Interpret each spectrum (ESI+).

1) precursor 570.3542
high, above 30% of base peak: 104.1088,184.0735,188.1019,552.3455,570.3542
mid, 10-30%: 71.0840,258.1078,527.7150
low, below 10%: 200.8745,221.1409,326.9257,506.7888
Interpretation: The ion is C30H53NO7P+. Class: Glycerophospholipids. This scan alone may not settle the call. Estimated probability 0.97. Retention time: 3.0 min.
Fragment ions: 570.3542: precursor; 552.3455: C30H51NO6P+; 184.0735: C5H15NO4P+

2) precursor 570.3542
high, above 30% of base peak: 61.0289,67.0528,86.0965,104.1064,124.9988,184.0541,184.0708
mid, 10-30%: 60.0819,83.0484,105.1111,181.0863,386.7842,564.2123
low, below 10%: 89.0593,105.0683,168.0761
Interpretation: Probably LPC 22:5, C30H52NO7P, as [M+H]+. Estimated probability 0.74. Retention time: 3.0 min.
Fragment ions: 181.0863: C10H13O3+; 124.9988: C2H6O4P+; 104.1064: C5H14NO+; 86.0965: C5H12N+; 83.0484: C5H7O+; 61.0289: C2H5O2+

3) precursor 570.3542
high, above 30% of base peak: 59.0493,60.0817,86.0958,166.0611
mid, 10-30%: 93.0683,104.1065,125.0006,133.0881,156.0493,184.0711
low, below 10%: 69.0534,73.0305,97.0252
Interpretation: Probably LPC 22:5, C30H52NO7P, as [M+H]+. Estimated probability 0.74. Retention time: 3.0 min.
Fragment ions: 125.0006: C2H6O4P+; 104.1065: C5H14NO+; 86.0958: C5H12N+; 60.0817: C3H10N+; 59.0493: C3H7O+

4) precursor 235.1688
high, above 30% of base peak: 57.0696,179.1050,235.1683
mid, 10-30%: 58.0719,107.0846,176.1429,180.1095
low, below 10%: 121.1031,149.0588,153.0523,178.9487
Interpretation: The ion is C15H23O2+. This scan alone may not settle the call. Retention time: 3.0 min.

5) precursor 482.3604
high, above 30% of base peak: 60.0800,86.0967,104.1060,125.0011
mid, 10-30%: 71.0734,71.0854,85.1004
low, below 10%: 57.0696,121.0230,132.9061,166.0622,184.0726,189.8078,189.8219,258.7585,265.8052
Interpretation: C24H53NO6P+; most likely C24H52NO6P as [M+H]+. No structure assigned. Estimated probability 0.78. Retention time: 3.0 min.
Fragment ions: 184.0726: C5H15NO4P+; 166.0622: C5H13NO3P+; 104.1060: C5H14NO+; 86.0967: C5H12N+; 85.1004: C6H13+; 71.0854: C5H11+; 60.0800: C3H10N+; 57.0696: C4H9+

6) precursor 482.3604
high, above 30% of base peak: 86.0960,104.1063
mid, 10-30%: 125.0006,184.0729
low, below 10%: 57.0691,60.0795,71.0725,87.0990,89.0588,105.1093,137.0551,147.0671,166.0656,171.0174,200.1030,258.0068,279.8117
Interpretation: C24H53NO6P+; most likely C24H52NO6P as [M+H]+. No structure assigned. Estimated probability 0.94. Retention time: 3.0 min.
Fragment ions: 184.0729: C5H15NO4P+; 125.0006: C2H6O4P+; 104.1063: C5H14NO+; 86.0960: C5H12N+; 57.0691: C4H9+

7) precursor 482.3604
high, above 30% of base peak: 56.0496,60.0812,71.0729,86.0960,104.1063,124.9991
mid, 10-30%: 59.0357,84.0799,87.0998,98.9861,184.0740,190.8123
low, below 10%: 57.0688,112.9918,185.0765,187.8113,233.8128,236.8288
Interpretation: C24H53NO6P+; most likely C24H52NO6P as [M+H]+. No structure assigned. Estimated probability 0.80. Retention time: 3.0 min.
Fragment ions: 184.0740: C5H15NO4P+; 124.9991: C2H6O4P+; 104.1063: C5H14NO+; 86.0960: C5H12N+; 84.0799: C5H10N+; 60.0812: C3H10N+; 56.0496: C3H6N+

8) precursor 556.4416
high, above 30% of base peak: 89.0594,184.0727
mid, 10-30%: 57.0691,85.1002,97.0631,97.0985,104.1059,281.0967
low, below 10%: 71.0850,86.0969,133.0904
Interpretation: Fragments with one fitting formula: 89.0594 C4H9O2+, 86.0969 C5H12N+, 85.1002 C6H13+, 71.0850 C5H11+, 57.0691 C4H9+. Commonly read as 89.0594 (polyethylene glycol unit), though other structures fit. Formula: undetermined. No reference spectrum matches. Retention time: 3.0 min.

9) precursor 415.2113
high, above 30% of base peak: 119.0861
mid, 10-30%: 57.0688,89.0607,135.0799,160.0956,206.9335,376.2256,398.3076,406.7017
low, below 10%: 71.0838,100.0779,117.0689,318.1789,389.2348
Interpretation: Tentative composition C24H31O6+. Estimated probability 0.81. Retention time: 3.0 min.
Chance of each structure for C24H30O6 [M+H]+: Austinoneol, C=C1C2(C)CC3=C(C)C4(C=CC(=O)OC4(C)C)CCC3(C)C1(C(=O)OC)C(=O)C2O, p=0.14; something else, p=0.86
Fragment ions: 135.0799: C9H11O+; 119.0861: C9H11+; 117.0689: C9H9+

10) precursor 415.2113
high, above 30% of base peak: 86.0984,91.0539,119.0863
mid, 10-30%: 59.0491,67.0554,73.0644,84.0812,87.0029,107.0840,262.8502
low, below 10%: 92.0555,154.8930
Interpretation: Fragments with one fitting formula: 119.0863 C9H11+, 91.0539 C7H7+, 84.0812 C5H10N+, 59.0491 C3H7O+. Commonly read as 91.0539 (benzyl or tropylium), 84.0812 (lysine or pipecolate immonium), though other structures fit. Formula: undetermined. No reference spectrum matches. Retention time: 3.0 min.

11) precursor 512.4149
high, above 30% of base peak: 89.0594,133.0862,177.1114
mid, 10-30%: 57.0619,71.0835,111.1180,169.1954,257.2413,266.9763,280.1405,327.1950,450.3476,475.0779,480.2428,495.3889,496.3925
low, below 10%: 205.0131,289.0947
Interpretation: C26H58NO8+; most likely C26H54O8 as [M+NH4]+. No structure assigned. Estimated probability 0.79. Retention time: 3.0 min.
Chance of each structure for C26H54O8 [M+NH4]+: Dodecylheptaglycol, CCCCCCCCCCCCOCCOCCOCCOCCOCCOCCOCCO, p=0.46; something else, p=0.54
Fragment ions: 495.3889: C26H55O8+; 177.1114: C8H17O4+; 169.1954: C12H25+; 133.0862: C6H13O3+; 89.0594: C4H9O2+

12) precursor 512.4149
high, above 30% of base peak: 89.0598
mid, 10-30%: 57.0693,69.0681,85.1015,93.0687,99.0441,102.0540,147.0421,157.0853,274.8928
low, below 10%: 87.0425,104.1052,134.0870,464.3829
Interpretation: C26H58NO8+; most likely C26H54O8 as [M+NH4]+. No structure assigned. Estimated probability 0.74. Retention time: 3.0 min.
Chance of each structure for C26H54O8 [M+NH4]+: Dodecylheptaglycol, CCCCCCCCCCCCOCCOCCOCCOCCOCCOCCOCCO, p=0.39; CCCCCCOCCOCCOCCOCCOCCOCCOCCOCCCCCC, p=0.07; something else, p=0.54
Fragment ions: 157.0853: C8H13O3+; 99.0441: C5H7O2+; 89.0598: C4H9O2+; 85.1015: C6H13+; 57.0693: C4H9+

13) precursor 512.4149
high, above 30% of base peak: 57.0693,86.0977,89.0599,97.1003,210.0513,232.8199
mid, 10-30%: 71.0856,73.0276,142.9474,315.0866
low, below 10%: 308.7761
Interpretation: [M+NH4]+ of C26H54O8; a weak lead is Dodecylheptaglycol, CCCCCCCCCCCCOCCOCCOCCOCCOCCOCCOCCO or something close to it. Estimated probability 0.60. Retention time: 3.0 min.
Chance of each structure for C26H54O8 [M+NH4]+: Dodecylheptaglycol, CCCCCCCCCCCCOCCOCCOCCOCCOCCOCCOCCO, p=0.60; something else, p=0.40
Fragment ions: 97.1003: C7H13+; 89.0599: C4H9O2+; 73.0276: C3H5O2+; 71.0856: C5H11+; 57.0693: C4H9+

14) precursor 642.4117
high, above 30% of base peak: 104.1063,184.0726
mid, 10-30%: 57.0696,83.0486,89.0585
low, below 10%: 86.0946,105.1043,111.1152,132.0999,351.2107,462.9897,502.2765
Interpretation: Probably PC 26:4, C34H60NO8P, as [M+H]+. Estimated probability 0.74. Retention time: 3.0 min.
Fragment ions: 351.2107: C27H27+; 184.0726: C5H15NO4P+; 104.1063: C5H14NO+; 83.0486: C5H7O+; 57.0696: C4H9+

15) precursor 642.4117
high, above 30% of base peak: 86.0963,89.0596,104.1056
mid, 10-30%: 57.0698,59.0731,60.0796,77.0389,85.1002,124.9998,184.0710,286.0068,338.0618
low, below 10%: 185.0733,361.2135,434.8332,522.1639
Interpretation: A weak lead: PC 26:4, C34H60NO8P, [M+H]+. This scan alone may not settle the call. Estimated probability 0.69. Retention time: 3.0 min.
Fragment ions: 361.2135: C18H34O5P+; 124.9998: C2H6O4P+; 86.0963: C5H12N+; 85.1002: C6H13+; 77.0389: C6H5+; 57.0698: C4H9+

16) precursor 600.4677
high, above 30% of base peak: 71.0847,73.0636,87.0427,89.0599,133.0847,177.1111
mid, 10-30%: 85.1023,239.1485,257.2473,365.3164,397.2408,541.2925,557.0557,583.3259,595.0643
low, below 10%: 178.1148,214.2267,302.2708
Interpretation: [M+NH4]+ of C30H62O10; a weak lead is Polidocanol, CCCCCCCCCCCCOCCOCCOCCOCCOCCOCCOCCOCCOCCO or something close to it. Retention time: 3.1 min.

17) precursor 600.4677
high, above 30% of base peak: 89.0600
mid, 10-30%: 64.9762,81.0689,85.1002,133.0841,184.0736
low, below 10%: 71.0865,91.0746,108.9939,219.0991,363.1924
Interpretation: [M+NH4]+ of C30H62O10; a weak lead is Polidocanol, CCCCCCCCCCCCOCCOCCOCCOCCOCCOCCOCCOCCOCCO or something close to it. Class: Organooxygen compounds. Estimated probability 0.54. Retention time: 3.1 min.
Chance of each structure for C30H62O10 [M+NH4]+: Polidocanol, CCCCCCCCCCCCOCCOCCOCCOCCOCCOCCOCCOCCOCCO, p=0.54; something else, p=0.46
Fragment ions: 184.0736: C9H12O4+•; 91.0746: C4H11O2+; 89.0600: C4H9O2+; 85.1002: C6H13+; 81.0689: C6H9+; 71.0865: C5H11+

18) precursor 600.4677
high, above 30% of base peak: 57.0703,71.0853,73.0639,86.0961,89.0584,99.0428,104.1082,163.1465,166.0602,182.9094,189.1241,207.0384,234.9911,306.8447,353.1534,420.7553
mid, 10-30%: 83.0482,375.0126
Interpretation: The ion is C30H66NO10+. Retention time: 3.1 min.

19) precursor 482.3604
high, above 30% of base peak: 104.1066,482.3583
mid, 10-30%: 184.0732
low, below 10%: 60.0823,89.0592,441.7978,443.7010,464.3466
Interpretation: Probably LPC O-16:0, C24H52NO6P, as [M+H]+. Estimated probability 0.80. Retention time: 3.1 min.
Fragment ions: 482.3583: precursor; 184.0732: C5H15NO4P+; 104.1066: C5H14NO+

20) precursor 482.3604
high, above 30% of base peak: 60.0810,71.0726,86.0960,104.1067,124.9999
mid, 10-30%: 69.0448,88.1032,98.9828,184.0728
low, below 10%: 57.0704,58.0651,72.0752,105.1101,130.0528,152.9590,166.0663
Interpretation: C24H53NO6P+; most likely C24H52NO6P as [M+H]+. No structure assigned. Class: Glycerophospholipids. Estimated probability 0.81. Retention time: 3.1 min.
Fragment ions: 184.0728: C5H15NO4P+; 124.9999: C2H6O4P+; 104.1067: C5H14NO+; 86.0960: C5H12N+; 60.0810: C3H10N+; 58.0651: C3H8N+; 57.0704: C4H9+

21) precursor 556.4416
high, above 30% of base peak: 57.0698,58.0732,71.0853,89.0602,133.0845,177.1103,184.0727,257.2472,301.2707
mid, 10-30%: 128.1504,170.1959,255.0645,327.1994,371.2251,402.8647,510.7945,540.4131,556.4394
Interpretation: Fragments with one fitting formula: 89.0602 C4H9O2+, 71.0853 C5H11+, 57.0698 C4H9+. Commonly read as 89.0602 (polyethylene glycol unit), though other structures fit. Formula: undetermined. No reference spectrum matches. Retention time: 3.1 min.

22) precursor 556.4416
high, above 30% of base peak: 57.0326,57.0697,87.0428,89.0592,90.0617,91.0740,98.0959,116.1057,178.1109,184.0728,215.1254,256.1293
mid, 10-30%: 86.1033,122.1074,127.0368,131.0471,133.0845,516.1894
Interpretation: Fragments with one fitting formula: 98.0959 C6H12N+, 89.0592 C4H9O2+, 57.0697 C4H9+, 57.0326 C3H5O+. Commonly read as 89.0592 (polyethylene glycol unit), though other structures fit. Formula: undetermined. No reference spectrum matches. Retention time: 3.1 min.

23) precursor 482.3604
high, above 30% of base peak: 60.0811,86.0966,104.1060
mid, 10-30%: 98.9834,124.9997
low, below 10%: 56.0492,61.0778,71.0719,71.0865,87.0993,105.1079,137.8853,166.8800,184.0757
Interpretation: C24H53NO6P+; most likely C24H52NO6P as [M+H]+. No structure assigned. Class: Glycerophospholipids. Estimated probability 0.80. Retention time: 3.1 min.
Fragment ions: 124.9997: C2H6O4P+; 104.1060: C5H14NO+; 98.9834: H4O4P+; 86.0966: C5H12N+; 60.0811: C3H10N+; 56.0492: C3H6N+

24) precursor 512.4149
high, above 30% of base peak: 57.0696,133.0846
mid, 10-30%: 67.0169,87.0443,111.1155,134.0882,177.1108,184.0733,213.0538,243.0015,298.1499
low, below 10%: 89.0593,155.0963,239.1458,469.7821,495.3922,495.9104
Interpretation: C26H58NO8+; most likely C26H54O8 as [M+NH4]+. No structure assigned. Retention time: 3.1 min.

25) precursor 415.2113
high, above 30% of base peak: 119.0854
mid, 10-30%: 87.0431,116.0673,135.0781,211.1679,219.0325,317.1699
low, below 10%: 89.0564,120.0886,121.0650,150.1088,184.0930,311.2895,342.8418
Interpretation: Tentative composition C24H31O6+. Estimated probability 0.88. Retention time: 3.1 min.
Chance of each structure for C24H30O6 [M+H]+: Austinoneol, C=C1C2(C)CC3=C(C)C4(C=CC(=O)OC4(C)C)CCC3(C)C1(C(=O)OC)C(=O)C2O, p=0.14; Dimethyldibenzylidene sorbitol, Cc1ccc(C2OC3COC(c4ccc(C)c(C)c4)OC3C(C(O)CO)O2)cc1C, p=0.03; something else, p=0.83
Fragment ions: 121.0650: C8H9O+; 119.0854: C9H11+; 87.0431: C4H7O2+

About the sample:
Species: Tunicata
Mass spectrometer: 6545 Q-TOF LC/MS
Preparation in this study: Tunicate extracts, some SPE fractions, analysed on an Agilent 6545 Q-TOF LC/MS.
Method: Agilent 6545 Q-TOF LC/MS
Material: tunicate
Dataset: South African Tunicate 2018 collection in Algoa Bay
